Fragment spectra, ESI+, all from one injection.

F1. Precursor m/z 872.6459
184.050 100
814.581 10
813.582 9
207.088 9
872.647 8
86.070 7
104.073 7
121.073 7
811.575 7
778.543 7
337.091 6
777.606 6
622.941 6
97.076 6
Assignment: No confident match or formula. Elutes at 6.6 min.

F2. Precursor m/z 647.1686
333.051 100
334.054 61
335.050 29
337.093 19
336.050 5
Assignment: Ranked ion formulas (unconfirmed): C27H32N2NaO15+ (92% of fragment height). Elutes at 3.8 min.

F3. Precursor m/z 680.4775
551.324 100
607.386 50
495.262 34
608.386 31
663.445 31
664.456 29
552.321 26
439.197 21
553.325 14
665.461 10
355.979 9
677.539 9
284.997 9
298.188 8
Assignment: Tentative composition C42H67NO4P+. A better scan would help confirm this. Elutes at 7.1 min.

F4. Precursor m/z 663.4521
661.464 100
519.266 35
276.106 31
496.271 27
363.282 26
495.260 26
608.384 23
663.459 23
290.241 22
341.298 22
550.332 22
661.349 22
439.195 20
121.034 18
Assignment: Composition C42H64O4P+; not identified further. A better scan would help confirm this. Much of the strong signal is not assigned to this ion. Elutes at 6.9 min.

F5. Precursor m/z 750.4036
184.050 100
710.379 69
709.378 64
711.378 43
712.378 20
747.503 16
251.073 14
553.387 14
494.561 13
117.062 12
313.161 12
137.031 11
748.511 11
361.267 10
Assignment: Ranked ion formulas (unconfirmed): C37H61NNaO13+ (64% of fragment height). Elutes at 6.8 min.

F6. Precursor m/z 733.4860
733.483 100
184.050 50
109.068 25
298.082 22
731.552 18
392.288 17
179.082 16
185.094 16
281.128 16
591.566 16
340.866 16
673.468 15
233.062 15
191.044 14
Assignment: Neutral losses: C2H4O2 to 673.468. Elutes at 7.0 min.

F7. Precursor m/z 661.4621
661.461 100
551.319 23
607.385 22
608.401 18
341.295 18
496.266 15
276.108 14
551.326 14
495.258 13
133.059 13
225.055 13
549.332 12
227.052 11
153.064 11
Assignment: Tentative composition C37H66NaO8+. The call may need more than this one scan. Much of the strong signal is not assigned to this ion. Elutes at 7.0 min.

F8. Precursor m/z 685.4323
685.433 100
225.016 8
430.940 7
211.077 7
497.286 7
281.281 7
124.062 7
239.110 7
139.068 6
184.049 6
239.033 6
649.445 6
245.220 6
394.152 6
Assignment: Composition C42H63NaO4P+; not identified further. This ion alone may not settle the call. Elutes at 6.9 min.

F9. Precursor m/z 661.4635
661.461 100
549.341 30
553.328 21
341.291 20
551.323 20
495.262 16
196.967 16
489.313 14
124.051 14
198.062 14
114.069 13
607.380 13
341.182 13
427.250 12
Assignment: Tentative composition C37H66NaO8+. The call may need more than this one scan. Much of the strong signal is not assigned to this ion. Elutes at 7.0 min.

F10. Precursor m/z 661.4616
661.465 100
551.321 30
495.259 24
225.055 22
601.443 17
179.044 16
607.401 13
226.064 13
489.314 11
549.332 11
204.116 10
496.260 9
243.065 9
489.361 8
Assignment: Tentative composition C37H66NaO8+. The call may need more than this one scan. Elutes at 7.1 min.

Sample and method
MS platform: maXis
Preparation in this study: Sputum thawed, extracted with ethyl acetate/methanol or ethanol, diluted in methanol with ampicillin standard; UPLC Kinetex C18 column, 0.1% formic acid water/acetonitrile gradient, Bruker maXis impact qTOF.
Run details: method: C18 reversed-phase, positive ESI, maXis qTOF; run type: pooled QC
Data set: Cross Sectional CF Sputum Samples
Tags: cystic fibrosis, sputum
Accession: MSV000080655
